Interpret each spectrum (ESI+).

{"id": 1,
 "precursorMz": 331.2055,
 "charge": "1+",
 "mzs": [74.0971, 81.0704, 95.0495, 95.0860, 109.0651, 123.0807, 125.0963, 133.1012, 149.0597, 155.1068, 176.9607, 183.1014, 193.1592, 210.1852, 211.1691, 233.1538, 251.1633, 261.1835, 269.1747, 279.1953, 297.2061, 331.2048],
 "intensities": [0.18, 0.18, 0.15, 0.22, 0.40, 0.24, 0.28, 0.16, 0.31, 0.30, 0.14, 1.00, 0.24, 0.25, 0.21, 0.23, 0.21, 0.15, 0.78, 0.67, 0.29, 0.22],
 "ann": ["C4H12N+", "C6H9+", "C6H7O+", "C7H11+", "C7H9O+", "C8H11O+", "C8H13O+", "C10H13+", "C9H9O2+", "C9H15O2+", "", "C10H15O3+", "C13H21O+", "C13H24NO+", "C13H23O2+", "C15H21O2+", "", "", "", "", "", "C16H31N2O3S+ precursor"]}
Assignment: Composition C16H31N2O3S+; not identified further. This scan alone may not settle the call. Retention time: 201 s.

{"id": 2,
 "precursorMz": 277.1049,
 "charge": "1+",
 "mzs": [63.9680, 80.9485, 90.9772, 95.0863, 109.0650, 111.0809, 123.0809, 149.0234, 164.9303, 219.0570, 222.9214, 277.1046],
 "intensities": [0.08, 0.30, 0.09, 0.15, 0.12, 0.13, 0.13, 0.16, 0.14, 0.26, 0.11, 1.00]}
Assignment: Composition C13H18NaO5+; not identified further. This ion alone may not settle the call. Retention time: 200 s.

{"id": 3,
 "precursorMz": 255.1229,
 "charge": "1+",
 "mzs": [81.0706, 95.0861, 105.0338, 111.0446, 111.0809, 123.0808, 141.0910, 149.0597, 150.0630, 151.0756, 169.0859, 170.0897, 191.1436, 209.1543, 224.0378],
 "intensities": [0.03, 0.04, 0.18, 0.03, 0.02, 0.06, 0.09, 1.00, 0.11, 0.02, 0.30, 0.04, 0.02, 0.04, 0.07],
 "ann": ["", "", "C7H5O+", "", "", "C8H11O+", "C8H13O2+", "C9H9O2+", "", "", "C9H13O3+", "", "", "", ""]}
Assignment: [M+H]+ of C13H18O5; best candidate, uncertain: 2-[2-(2-hydroxyethoxy)ethoxy]ethyl benzoate, O=C(OCCOCCOCCO)c1ccccc1. Class: Benzene and substituted derivatives. Retention time: 199 s.
Chance of each structure for C13H18O5 [M+H]+: 2-[2-(2-hydroxyethoxy)ethoxy]ethyl benzoate, O=C(OCCOCCOCCO)c1ccccc1, p=0.60; not listed, p=0.40

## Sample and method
Organism: Homo sapiens
Acquired on: Q Exactive
Study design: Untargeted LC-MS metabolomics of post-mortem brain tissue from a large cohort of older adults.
Material: brain tissue
Dataset: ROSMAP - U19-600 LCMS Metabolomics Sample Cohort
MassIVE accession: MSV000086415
